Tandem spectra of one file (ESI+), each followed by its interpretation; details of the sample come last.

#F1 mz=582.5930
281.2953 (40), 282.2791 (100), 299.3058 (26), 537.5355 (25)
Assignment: Ion C36H76N3O2+, likely [M+NH4]+ of C36H72N2O2; structure open. Estimated probability 0.76. RT 11.2 min.
Assigned peaks: 281.2953: C18H37N2+ | 282.2791: C18H36NO+ | 299.3058: C18H39N2O+ | 537.5355: C34H69N2O2+
Structure candidates for C36H72N2O2 [M+NH4]+, most likely first: N-[2-(hexadecanoylamino)ethyl]octadecanamide, CCCCCCCCCCCCCCCCCC(=O)NCCNC(=O)CCCCCCCCCCCCCCC, p=62% | something else, p=38%

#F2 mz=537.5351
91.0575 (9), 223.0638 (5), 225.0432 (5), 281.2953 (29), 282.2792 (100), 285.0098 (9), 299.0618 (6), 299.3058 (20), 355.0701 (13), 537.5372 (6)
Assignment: Tentatively N-[2-(hexadecanoylamino)ethyl]hexadecanamide, CCCCCCCCCCCCCCCC(=O)NCCNC(=O)CCCCCCCCCCCCCCC or a related isomer (C34H68N2O2, [M+H]+). Likely class: Fatty Acyls. Estimated probability 0.57. RT 11.3 min.
Assigned peaks: 281.2953: C18H37N2+ | 282.2792: C18H36NO+ | 299.3058: C18H39N2O+ | 537.5372: C34H69N2O2+ precursor
Structure candidates for C34H68N2O2 [M+H]+, most likely first: N-[2-(hexadecanoylamino)ethyl]hexadecanamide, CCCCCCCCCCCCCCCC(=O)NCCNC(=O)CCCCCCCCCCCCCCC, p=57% | something else, p=43%

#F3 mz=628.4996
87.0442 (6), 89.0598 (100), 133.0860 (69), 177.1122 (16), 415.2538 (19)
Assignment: Tentatively CCCCCCCCCCCCCCOCCOCCOCCOCCOCCOCCOCCOCCOCCO or a related isomer (C32H66O10, [M+NH4]+). Likely class: Organooxygen compounds. Estimated probability 0.66. RT 11.3 min.
Assigned peaks: 87.0442: C4H7O2+ | 89.0598: C4H9O2+ | 133.0860: C6H13O3+ | 177.1122: C8H17O4+ | 415.2538: C18H39O10+
Structure candidates for C32H66O10 [M+NH4]+, most likely first: CCCCCCCCCCCCCCOCCOCCOCCOCCOCCOCCOCCOCCOCCO, p=66% | something else, p=34%

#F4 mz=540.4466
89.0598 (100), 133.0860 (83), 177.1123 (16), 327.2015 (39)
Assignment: Tentatively CCCCCCCCCCCCCCOCCOCCOCCOCCOCCOCCOCCO or a related isomer (C28H58O8, [M+NH4]+). Likely class: Organooxygen compounds. Estimated probability 0.60. RT 11.3 min.
Assigned peaks: 327.2015: C14H31O8+
Structure candidates for C28H58O8 [M+NH4]+, most likely first: CCCCCCCCCCCCCCOCCOCCOCCOCCOCCOCCOCCO, p=60% | something else, p=40%

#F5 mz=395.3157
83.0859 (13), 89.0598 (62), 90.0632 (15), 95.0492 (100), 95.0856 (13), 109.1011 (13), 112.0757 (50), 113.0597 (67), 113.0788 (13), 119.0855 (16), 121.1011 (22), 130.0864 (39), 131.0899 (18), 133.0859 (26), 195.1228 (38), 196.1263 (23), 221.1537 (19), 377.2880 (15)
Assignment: Ion C24H43O4+, likely [M+H]+ of C24H42O4; structure open. Estimated probability 0.84. RT 11.2 min.
Assigned peaks: 83.0859: C6H11+ | 95.0492: C6H7O+ | 95.0856: C7H11+ | 109.1011: C8H13+ | 113.0597: C6H9O2+ | 119.0855: C9H11+ | 121.1011: C9H13+ | 221.1537: C14H21O2+

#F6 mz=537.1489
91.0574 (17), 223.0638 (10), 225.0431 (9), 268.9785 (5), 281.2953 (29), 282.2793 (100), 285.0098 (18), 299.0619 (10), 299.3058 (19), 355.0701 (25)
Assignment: Reads as siloxane background ion. Estimated probability 0.95. RT 11.3 min.

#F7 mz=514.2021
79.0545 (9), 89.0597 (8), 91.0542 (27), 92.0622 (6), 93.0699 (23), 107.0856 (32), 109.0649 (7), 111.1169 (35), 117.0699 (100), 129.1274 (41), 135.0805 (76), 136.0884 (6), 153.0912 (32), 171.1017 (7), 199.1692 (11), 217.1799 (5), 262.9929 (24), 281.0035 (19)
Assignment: Small ions: 171.1017 C9H15O3+, 153.0912 C9H13O2+, 135.0805 C9H11O+, 129.1274 C8H17O+, 117.0699 C9H9+, 111.1169 C8H15+, 109.0649 C7H9O+, 107.0856 C8H11+, 93.0699 C7H9+, 91.0542 C7H7+, 89.0597 C4H9O2+, 79.0545 C6H7+. Often a marker: 91.0542 (benzyl or tropylium); isomers are possible. Tentative formulas, best first: C24H37NO7PS+ (100% of fragment height). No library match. RT 11.3 min.

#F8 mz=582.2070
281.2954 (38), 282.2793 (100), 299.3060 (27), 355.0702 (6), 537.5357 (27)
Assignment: Reads as siloxane background ion. A better scan would help confirm this. Estimated probability 0.93. RT 11.3 min.

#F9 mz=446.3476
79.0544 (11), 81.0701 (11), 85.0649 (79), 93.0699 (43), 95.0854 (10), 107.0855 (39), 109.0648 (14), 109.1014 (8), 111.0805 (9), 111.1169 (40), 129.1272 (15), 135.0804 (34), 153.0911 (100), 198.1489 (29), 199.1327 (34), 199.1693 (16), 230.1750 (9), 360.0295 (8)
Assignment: Best ion formula, uncertain: C24H48NO6+. Estimated probability 0.75. RT 11.2 min.
Assigned peaks: 79.0544: C6H7+ | 81.0701: C6H9+ | 85.0649: C5H9O+ | 93.0699: C7H9+ | 95.0854: C7H11+ | 107.0855: C8H11+ | 109.0648: C7H9O+ | 109.1014: C8H13+ | 111.0805: C7H11O+ | 111.1169: C8H15+ | 129.1272: C8H17O+ | 135.0804: C9H11O+ | 153.0911: C9H13O2+ | 198.1489: C11H20NO2+ | 199.1327: C11H19O3+ | 199.1693: C12H23O2+ | 230.1750: C12H24NO3+

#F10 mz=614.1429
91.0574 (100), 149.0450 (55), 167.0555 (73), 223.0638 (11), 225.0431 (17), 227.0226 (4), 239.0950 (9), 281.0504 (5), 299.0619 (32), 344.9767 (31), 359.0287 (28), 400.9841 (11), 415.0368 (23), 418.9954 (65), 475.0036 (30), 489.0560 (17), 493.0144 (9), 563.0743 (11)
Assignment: Reads as siloxane background ion. Estimated probability 0.95. RT 11.4 min.

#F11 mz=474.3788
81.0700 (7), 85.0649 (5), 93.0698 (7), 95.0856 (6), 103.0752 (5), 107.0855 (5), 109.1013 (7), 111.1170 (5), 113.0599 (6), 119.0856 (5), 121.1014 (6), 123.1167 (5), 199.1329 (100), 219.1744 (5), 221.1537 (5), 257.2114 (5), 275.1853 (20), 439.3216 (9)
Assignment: Ion C26H52NO6+, likely [M+NH4]+ of C26H48O6; structure open. Estimated probability 0.84. RT 11.3 min.
Assigned peaks: 81.0700: C6H9+ | 85.0649: C5H9O+ | 93.0698: C7H9+ | 95.0856: C7H11+ | 103.0752: C5H11O2+ | 107.0855: C8H11+ | 109.1013: C8H13+ | 111.1170: C8H15+ | 113.0599: C6H9O2+ | 119.0856: C9H11+ | 121.1014: C9H13+ | 123.1167: C9H15+ | 199.1329: C11H19O3+ | 219.1744: C15H23O+ | 221.1537: C14H21O2+ | 257.2114: C15H29O3+ | 275.1853: C14H27O5+

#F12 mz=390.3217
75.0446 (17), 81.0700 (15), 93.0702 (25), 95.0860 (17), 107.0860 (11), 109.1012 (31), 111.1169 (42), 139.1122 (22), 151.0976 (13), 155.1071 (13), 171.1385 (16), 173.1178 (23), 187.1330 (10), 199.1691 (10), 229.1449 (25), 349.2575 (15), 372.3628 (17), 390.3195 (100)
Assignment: Best ion formula, uncertain: C21H44NO5+. Estimated probability 0.67. RT 11.4 min.
Assigned peaks: 75.0446: C3H7O2+ | 81.0700: C6H9+ | 93.0702: C7H9+ | 95.0860: C7H11+ | 107.0860: C8H11+ | 109.1012: C8H13+ | 111.1169: C8H15+ | 139.1122: C9H15O+ | 155.1071: C9H15O2+ | 171.1385: C10H19O2+ | 173.1178: C9H17O3+ | 187.1330: C10H19O3+ | 199.1691: C12H23O2+ | 390.3195: C21H44NO5+ precursor

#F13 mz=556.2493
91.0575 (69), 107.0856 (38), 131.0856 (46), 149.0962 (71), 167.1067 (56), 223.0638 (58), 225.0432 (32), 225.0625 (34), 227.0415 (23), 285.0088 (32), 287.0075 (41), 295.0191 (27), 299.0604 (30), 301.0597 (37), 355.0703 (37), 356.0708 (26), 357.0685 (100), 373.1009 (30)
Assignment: Best ion formula, uncertain: C23H43NO12P+. This spectrum alone may not be enough to confirm it. RT 11.3 min.

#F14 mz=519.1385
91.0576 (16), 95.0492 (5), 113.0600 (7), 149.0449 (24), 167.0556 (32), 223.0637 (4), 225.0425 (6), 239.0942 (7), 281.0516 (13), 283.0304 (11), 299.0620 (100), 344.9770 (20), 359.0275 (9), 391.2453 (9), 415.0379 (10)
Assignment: Small ions: 149.0449 C5H9O5+, 113.0600 C6H9O2+. Formula: undetermined. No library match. RT 11.3 min.

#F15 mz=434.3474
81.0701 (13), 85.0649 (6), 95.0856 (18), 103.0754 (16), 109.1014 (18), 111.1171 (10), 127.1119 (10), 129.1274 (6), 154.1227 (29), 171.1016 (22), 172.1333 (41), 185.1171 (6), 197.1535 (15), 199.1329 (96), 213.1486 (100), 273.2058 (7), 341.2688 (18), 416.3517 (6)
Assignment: Best ion formula, uncertain: C23H48NO6+. A better scan would help confirm this. Estimated probability 0.74. RT 11.2 min.
Assigned peaks: 81.0701: C6H9+ | 85.0649: C5H9O+ | 95.0856: C7H11+ | 103.0754: C5H11O2+ | 109.1014: C8H13+ | 111.1171: C8H15+ | 127.1119: C8H15O+ | 129.1274: C8H17O+ | 154.1227: C9H16NO+ | 171.1016: C9H15O3+ | 172.1333: C9H18NO2+ | 185.1171: C10H17O3+ | 197.1535: C12H21O2+ | 199.1329: C11H19O3+ | 213.1486: C12H21O3+ | 273.2058: C15H29O4+ | 341.2688: C20H37O4+

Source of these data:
Source given for the study: environmental samples
MS platform: Q Exactive
Study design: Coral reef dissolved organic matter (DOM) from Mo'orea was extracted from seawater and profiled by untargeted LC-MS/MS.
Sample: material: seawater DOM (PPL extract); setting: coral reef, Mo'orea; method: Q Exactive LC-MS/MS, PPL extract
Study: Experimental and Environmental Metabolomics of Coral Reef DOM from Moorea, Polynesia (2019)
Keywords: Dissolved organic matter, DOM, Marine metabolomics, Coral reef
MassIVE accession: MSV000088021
